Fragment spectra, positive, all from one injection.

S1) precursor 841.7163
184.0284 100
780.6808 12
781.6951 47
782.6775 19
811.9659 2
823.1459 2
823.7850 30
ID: Likely the lipid SM 44:2;O2 (C49H97N2O6P, [M+H]+). A better scan would help confirm this. It comes off at 24.4 min.
Fragment ions: m/z 184.0284 C8H9O3P+•; m/z 781.6951 C47H94N2O4P+; m/z 782.6775 C47H93NO5P+

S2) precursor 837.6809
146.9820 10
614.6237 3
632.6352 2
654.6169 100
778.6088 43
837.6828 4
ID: Likely the lipid SM 42:1;O2 (C47H95N2O6P, [M+Na]+). It comes off at 24.4 min.
Fragment ions: m/z 146.9820 C2H5NaO4P+; m/z 778.6088 C44H86NNaO6P+; m/z 837.6828 C47H95N2NaO6P+ precursor

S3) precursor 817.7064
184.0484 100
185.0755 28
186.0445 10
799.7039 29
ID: Tentative composition C47H96N2O6P+. What was isolated is the M+2 isotope of that ion. It comes off at 24.4 min.

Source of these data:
Sample origin: Homo sapiens
Instrument: LTQ Velos ETD
Material: blood plasma
Clinical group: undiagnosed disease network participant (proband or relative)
Method: LC-MS/MS lipidomics positive mode
Study: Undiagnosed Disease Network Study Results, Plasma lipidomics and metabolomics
